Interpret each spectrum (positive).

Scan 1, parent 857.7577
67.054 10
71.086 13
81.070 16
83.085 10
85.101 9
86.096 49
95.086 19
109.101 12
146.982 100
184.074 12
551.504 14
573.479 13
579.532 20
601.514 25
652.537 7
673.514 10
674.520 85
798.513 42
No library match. Formula: undetermined. By mass alone: 109.101 C8H13+, 95.086 C7H11+, 86.096 C5H12N+, 85.101 C6H13+, 83.085 C6H11+, 81.070 C6H9+, 71.086 C5H11+, 67.054 C5H7+. RT = 1109 s Energy setting: 32.

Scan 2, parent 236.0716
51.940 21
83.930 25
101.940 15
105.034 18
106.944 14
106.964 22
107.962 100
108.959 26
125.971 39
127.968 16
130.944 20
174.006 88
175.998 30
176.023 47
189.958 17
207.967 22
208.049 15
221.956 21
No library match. Formula: undetermined. RT = 1111 s Energy setting: 32.

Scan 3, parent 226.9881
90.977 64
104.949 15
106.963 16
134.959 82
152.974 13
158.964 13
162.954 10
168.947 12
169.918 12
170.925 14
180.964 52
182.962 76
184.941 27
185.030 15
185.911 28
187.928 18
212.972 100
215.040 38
Likely inorganic or metal-containing ion. (p = 0.80) The spectrum may be mixed. RT = 1111 s Energy setting: 32.

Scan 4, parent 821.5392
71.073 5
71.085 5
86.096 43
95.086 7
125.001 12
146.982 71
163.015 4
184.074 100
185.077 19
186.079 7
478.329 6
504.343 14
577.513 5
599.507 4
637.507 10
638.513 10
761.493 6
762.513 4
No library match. Formula: undetermined. By mass alone: 95.086 C7H11+, 86.096 C5H12N+. RT = 1117 s Energy setting: 32.

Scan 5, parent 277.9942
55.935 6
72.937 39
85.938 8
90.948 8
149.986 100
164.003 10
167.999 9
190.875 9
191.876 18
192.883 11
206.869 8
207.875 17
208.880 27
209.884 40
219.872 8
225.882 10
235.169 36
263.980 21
Likely inorganic or metal-containing ion. (p = 0.80). RT = 1117 s Energy setting: 32.

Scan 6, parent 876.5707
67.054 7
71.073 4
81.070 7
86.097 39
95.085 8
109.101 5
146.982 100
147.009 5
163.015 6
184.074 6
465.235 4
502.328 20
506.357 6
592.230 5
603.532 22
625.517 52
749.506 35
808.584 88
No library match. Formula: undetermined. By mass alone: 109.101 C8H13+, 95.085 C7H11+, 86.097 C5H12N+, 81.070 C6H9+, 67.054 C5H7+. RT = 1130 s Energy setting: 32.

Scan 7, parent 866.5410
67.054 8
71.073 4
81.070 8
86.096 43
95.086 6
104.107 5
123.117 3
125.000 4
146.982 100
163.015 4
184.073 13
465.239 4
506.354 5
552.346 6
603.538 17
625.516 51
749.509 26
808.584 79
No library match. Formula: undetermined. By mass alone: 95.086 C7H11+, 86.096 C5H12N+, 81.070 C6H9+, 67.054 C5H7+. RT = 1133 s Energy setting: 32.

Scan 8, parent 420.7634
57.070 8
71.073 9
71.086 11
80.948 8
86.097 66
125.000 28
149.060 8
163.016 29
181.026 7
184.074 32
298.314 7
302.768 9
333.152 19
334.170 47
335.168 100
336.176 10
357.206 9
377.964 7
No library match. Formula: undetermined. By mass alone: 86.097 C5H12N+, 71.086 C5H11+, 57.070 C4H9+. RT = 1137 s Energy setting: 32.

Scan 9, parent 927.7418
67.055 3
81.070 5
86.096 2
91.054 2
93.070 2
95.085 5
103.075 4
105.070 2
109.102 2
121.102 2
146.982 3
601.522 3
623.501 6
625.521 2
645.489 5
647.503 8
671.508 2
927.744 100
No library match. Formula: undetermined. By mass alone: 109.102 C8H13+, 105.070 C8H9+, 95.085 C7H11+, 93.070 C7H9+, 91.054 C7H7+, 86.096 C5H12N+, 81.070 C6H9+, 67.055 C5H7+. RT = 1139 s Energy setting: 32.

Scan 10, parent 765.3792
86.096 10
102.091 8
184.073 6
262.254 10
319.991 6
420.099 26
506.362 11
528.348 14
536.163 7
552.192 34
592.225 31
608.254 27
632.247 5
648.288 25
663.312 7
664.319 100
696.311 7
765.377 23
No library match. Formula: undetermined. By mass alone: 102.091 C5H12NO+, 86.096 C5H12N+. RT = 1143 s Energy setting: 32.

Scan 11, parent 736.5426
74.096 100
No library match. Tentative formulas, best first: C46H75NO4P+ (92% of fragment height). By mass alone: 74.096 C4H12N+. RT = 1144 s Energy setting: 32.

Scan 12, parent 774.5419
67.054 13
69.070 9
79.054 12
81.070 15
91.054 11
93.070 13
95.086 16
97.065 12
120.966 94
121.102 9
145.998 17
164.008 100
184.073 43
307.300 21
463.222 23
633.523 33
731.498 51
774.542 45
Best ion formula, uncertain: C43H78NNaO7P+. Likely class: Glycerophospholipids. (p = 0.59). RT = 1147 s Energy setting: 32.

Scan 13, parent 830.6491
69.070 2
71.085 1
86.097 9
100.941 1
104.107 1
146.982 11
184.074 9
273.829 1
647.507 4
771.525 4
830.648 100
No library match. Formula: undetermined. By mass alone: 104.107 C5H14NO+, 86.097 C5H12N+, 71.085 C5H11+, 69.070 C5H9+. RT = 1150 s Energy setting: 32.

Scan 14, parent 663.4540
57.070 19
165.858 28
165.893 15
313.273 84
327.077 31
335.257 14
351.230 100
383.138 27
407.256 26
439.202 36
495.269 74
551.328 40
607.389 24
Best ion formula, uncertain: C42H64O4P+. The spectrum may be mixed. RT = 1154 s Energy setting: 32.

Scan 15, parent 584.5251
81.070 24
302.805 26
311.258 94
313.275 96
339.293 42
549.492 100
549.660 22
The ion is C35H70NO5+. This scan alone may not settle the call. RT = 1155 s Energy setting: 32.

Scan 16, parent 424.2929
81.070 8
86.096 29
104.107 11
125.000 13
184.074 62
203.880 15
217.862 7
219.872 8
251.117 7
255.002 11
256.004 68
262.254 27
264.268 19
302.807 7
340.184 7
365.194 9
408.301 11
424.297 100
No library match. Formula: undetermined. By mass alone: 104.107 C5H14NO+, 86.096 C5H12N+, 81.070 C6H9+. RT = 1167 s Energy setting: 32.

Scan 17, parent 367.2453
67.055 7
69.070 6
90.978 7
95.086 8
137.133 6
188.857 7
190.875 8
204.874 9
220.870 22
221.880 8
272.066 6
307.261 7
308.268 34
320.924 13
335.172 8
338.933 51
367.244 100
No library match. Formula: undetermined. By mass alone: 137.133 C10H17+, 95.086 C7H11+, 69.070 C5H9+, 67.055 C5H7+. RT = 1168 s Energy setting: 32.

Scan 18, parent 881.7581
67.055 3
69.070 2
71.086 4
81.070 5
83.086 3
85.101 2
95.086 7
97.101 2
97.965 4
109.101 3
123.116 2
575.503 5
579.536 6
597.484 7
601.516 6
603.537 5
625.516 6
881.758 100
C55H102NaO6+; most likely C55H102O6 as [M+Na]+. No structure assigned. Likely class: Glycerolipids. (p = 0.80). RT = 1170 s Energy setting: 32.

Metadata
Organism: Homo sapiens
Acquired on: Thermo Q Exactive HF-X Orbitrap
Material: NIST SRM 1950 blood plasma
Run type: standard
This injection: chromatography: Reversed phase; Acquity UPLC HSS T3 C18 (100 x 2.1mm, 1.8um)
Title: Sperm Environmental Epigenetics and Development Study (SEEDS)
